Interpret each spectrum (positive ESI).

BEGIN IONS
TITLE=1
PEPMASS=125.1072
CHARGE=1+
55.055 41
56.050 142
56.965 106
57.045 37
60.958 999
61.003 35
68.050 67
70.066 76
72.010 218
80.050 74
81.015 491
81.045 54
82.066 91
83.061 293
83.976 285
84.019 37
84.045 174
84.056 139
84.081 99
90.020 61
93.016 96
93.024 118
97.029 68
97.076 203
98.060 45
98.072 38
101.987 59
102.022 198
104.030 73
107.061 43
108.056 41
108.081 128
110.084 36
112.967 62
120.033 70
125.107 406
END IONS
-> Neutral losses: NH3 to 108.081, C2H4 to 97.076, C3H6 to 83.061. Fragments: 97.076 C5H9N2+, 83.061 C4H7N2+. Composition C7H13N2+; not identified further. Retention time: 23.2 min.

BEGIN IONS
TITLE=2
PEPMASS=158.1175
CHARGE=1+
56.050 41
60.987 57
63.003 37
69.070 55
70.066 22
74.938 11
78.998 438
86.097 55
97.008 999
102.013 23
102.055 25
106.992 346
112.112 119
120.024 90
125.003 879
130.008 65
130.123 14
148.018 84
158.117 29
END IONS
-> Neutral losses: CH2O2 to 112.112. Fragments: 112.112 C7H14N+, 86.097 C5H12N+, 69.070 C5H9+, 56.050 C3H6N+. Ion formula probably C8H16NO2+. Much of the strong signal is not assigned to this ion. Retention time: 23.4 min.

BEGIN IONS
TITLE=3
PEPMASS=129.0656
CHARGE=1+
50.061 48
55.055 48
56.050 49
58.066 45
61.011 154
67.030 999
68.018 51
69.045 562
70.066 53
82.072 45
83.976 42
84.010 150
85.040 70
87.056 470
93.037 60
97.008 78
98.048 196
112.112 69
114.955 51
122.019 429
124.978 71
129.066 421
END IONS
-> Neutral losses: C2H2O to 87.056, C2H4O2 to 69.045. Main product ions: 87.056 C3H7N2O+, 85.040 C3H5N2O+, 69.045 C3H5N2+, 67.030 C3H3N2+. Ion C5H9N2O2+, likely [M+H]+ of C5H8N2O2; structure open. Retention time: 23.4 min.

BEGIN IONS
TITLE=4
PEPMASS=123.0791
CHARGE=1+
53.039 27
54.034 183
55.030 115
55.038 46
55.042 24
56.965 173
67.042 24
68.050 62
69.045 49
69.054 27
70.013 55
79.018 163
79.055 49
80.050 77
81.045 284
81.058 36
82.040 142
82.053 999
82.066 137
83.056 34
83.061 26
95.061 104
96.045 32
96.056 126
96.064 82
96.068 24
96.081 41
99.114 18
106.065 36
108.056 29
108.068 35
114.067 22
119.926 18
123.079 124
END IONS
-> Low-mass fragments fit 81.045 C4H5N2+, 79.018 C5H3O+, 54.034 C3H4N+. Retention time: 23.2 min.

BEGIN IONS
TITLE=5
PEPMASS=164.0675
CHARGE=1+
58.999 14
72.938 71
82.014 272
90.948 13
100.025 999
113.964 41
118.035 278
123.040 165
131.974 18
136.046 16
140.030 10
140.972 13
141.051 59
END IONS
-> Likely magnesium adduct ion: MgC6H10N3O+. Retention time: 23.3 min.

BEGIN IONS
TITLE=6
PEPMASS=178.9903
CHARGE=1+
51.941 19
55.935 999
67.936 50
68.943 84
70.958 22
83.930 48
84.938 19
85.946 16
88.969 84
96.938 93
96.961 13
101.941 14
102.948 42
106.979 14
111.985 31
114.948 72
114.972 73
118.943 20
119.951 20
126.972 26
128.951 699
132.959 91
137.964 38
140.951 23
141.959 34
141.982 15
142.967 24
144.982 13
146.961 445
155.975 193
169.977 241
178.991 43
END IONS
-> Reads as inorganic or metal-containing ion. Retention time: 23.3 min.

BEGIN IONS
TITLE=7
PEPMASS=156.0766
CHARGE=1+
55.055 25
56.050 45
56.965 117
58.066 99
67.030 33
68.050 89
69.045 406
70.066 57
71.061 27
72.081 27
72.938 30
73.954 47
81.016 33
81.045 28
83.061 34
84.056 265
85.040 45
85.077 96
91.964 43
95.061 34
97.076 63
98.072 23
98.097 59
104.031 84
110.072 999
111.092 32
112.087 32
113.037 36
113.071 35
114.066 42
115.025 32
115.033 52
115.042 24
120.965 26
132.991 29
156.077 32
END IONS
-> Neutral losses: CH2O2 to 110.072. Main product ions: 110.072 C5H8N3+, 85.077 C4H9N2+, 84.056 C3H6N3+, 69.045 C3H5N2+, 68.050 C4H6N+, 58.066 C3H8N+. Ion C6H10N3O2+, likely [M+H]+ of C6H9N3O2; structure open. Retention time: 23.2 min.
Structure candidates for C6H9N3O2 [M+H]+, most likely first: histidine, NC(Cc1c[nH]cn1)C(=O)O 0.13; 3-(1-Pyrazolyl)-alanine, NC(Cn1cccn1)C(=O)O 0.07; 2-(pyrazol-1-ylamino)propanoic acid, CC(Nn1cccn1)C(=O)O 0.07; something else 0.73

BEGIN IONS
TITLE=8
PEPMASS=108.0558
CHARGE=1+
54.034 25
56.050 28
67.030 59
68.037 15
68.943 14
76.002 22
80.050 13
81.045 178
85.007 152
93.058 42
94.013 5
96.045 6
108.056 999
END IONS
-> Neutral losses: HCN to 81.045. Peaks explained: 81.045 C4H5N2+, 67.030 C3H3N2+, 54.034 C3H4N+. Ion formula probably C5H6N3+. Retention time: 23.4 min.

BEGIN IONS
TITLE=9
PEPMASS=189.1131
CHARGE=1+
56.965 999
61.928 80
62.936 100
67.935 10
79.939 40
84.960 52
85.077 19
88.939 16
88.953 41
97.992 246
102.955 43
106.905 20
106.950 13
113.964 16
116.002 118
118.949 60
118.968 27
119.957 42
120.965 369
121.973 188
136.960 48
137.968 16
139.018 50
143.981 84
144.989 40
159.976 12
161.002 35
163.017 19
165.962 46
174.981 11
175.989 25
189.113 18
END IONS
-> Composition C10H13N4+; not identified further. This scan alone may not settle the call. Much of the strong signal is not assigned to this ion. Retention time: 23.2 min.

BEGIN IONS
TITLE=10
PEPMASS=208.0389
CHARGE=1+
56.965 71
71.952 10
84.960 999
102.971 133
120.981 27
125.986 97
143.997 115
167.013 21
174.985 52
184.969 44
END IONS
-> Reads as inorganic or metal-containing ion. Retention time: 23.4 min.

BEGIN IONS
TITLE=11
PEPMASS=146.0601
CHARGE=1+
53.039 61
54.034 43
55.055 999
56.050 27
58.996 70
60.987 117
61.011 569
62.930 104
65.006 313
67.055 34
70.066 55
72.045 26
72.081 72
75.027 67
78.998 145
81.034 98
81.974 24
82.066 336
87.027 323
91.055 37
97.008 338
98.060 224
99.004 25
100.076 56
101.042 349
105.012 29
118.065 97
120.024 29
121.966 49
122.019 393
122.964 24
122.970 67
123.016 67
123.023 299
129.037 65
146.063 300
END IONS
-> Ion formula probably C9H8NO+. This scan alone may not settle the call. Much of the strong signal is not assigned to this ion. Retention time: 23.4 min.

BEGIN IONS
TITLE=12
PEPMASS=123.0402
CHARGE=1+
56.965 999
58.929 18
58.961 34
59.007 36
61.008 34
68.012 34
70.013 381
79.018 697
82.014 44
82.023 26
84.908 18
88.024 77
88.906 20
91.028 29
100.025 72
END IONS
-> Likely magnesium adduct ion: MgC4H7N2O+. This scan alone may not settle the call. Retention time: 23.3 min.

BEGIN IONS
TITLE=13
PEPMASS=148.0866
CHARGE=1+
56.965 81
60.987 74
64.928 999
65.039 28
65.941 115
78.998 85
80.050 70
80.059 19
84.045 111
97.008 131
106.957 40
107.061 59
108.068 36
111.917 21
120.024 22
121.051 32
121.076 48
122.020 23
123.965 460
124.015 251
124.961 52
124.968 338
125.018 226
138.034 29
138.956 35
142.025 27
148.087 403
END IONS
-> Composition C8H10N3+; not identified further. This scan alone may not settle the call. Much of the strong signal is not assigned to this ion. Retention time: 23.2 min.

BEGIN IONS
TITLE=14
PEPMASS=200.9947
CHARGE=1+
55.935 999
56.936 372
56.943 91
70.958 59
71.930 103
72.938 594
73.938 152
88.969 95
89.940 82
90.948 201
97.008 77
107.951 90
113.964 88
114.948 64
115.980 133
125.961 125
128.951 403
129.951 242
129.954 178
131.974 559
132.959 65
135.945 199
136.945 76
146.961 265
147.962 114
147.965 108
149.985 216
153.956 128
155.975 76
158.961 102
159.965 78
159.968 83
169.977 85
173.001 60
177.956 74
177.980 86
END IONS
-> Reads as inorganic or metal-containing ion. Retention time: 23.4 min.

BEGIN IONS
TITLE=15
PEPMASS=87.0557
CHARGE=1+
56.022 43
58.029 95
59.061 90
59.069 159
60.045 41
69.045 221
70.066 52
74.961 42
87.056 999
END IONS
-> Neutral losses: H2O to 69.045, HCN to 60.045, CO to 59.061. Low-mass fragments fit 69.045 C3H5N2+, 59.061 C2H7N2+, 58.029 C2H4NO+. Retention time: 23.4 min.

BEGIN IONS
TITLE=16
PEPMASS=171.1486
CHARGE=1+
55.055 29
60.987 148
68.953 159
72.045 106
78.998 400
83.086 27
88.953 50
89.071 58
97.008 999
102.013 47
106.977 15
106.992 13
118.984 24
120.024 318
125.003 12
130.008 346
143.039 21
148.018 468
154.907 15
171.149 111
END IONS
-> Composition C9H19N2O+; not identified further. This scan alone may not settle the call. Much of the strong signal is not assigned to this ion. Retention time: 23.4 min.

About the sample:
Sample origin: Arabidopsis thaliana
Mass spectrometer: Q Exactive
Sample: extract: methanol-water (1:1); time: 3 h after wounding; method: C18 reverse phase, positive ESI, Q Exactive; setting: ambient light; material: leaves; treatment: wounding; genotype: sulfotransferase 2a mutant
Dataset: Athaliana WT mutant 0-6h positive mode
